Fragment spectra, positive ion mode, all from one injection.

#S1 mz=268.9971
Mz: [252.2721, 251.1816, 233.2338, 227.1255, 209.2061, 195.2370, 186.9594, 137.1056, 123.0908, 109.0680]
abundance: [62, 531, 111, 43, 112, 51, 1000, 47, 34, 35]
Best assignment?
Reads as salt cluster ion (C6H9O6Na4+). A better scan would help confirm this. Confidence 0.95. Elutes at 84.0 min.

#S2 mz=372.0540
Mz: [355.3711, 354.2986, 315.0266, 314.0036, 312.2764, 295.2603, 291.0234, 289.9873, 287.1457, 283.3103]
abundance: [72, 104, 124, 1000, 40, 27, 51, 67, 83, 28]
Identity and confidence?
Reads as inorganic or metal-containing ion. A better scan would help confirm this. Confidence 0.78. Elutes at 84.1 min.

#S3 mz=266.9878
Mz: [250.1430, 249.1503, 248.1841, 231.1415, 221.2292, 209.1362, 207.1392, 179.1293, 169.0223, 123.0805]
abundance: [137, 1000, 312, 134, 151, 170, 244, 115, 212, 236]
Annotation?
Reads as inorganic or metal-containing ion. A better scan would help confirm this. Confidence 0.78. Elutes at 84.1 min.

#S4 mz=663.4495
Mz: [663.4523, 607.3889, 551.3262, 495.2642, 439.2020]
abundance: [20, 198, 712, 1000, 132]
label: ["C42H64O4P+ (precursor)", "C38H56O4P+", "C34H48O4P+", "C30H40O4P+", "C26H32O4P+"]
What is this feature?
[M+H]+ of C42H63O4P; best candidate, uncertain: Tris(2,4-di-tert-butylphenyl)phosphate, CC(C)(C)c1ccc(OP(=O)(Oc2ccc(C(C)(C)C)cc2C(C)(C)C)Oc2ccc(C(C)(C)C)cc2C(C)(C)C)c(C(C)(C)C)c1. Class: Organic phosphoric acids and derivatives. Confidence 0.54. Elutes at 84.1 min.
Possible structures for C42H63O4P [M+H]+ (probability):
  0.54 Tris(2,4-di-tert-butylphenyl)phosphate, CC(C)(C)c1ccc(OP(=O)(Oc2ccc(C(C)(C)C)cc2C(C)(C)C)Oc2ccc(C(C)(C)C)cc2C(C)(C)C)c(C(C)(C)C)c1
  0.04 tris(3,5-ditert-butylphenyl) phosphate, CC(C)(C)c1cc(OP(=O)(Oc2cc(C(C)(C)C)cc(C(C)(C)C)c2)Oc2cc(C(C)(C)C)cc(C(C)(C)C)c2)cc(C(C)(C)C)c1
  0.42 other

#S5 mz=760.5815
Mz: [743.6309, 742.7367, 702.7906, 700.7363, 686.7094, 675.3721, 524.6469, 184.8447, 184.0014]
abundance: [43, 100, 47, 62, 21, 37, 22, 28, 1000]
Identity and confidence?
Ion formula probably C42H83NO8P+. A better scan would help confirm this. Elutes at 84.2 min.

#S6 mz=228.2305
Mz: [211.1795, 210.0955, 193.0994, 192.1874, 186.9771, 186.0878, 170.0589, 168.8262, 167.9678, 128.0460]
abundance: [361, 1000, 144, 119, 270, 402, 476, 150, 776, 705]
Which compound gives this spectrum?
Ion formula probably C14H30NO+. Much of the strong signal is not assigned to this ion. Elutes at 84.3 min.

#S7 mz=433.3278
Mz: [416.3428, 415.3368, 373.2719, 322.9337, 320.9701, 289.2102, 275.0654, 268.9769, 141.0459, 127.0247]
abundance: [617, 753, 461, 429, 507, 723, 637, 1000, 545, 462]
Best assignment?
Ion formula probably C27H45O4+. Much of the strong signal is not assigned to this ion. Elutes at 84.4 min.

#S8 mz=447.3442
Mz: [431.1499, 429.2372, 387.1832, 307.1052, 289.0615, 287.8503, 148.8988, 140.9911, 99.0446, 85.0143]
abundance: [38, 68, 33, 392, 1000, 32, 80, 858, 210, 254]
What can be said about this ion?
Ion formula probably C28H47O4+. A better scan would help confirm this. Much of the strong signal is not assigned to this ion. Elutes at 84.4 min.

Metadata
Source: Homo sapiens
Acquired on: LTQ Orbitrap Velos
Sample metadata: time: 18 hours; treatment: mock infection; method: lipidomics, positive mode; material: Calu-3 2B4 cells
Project: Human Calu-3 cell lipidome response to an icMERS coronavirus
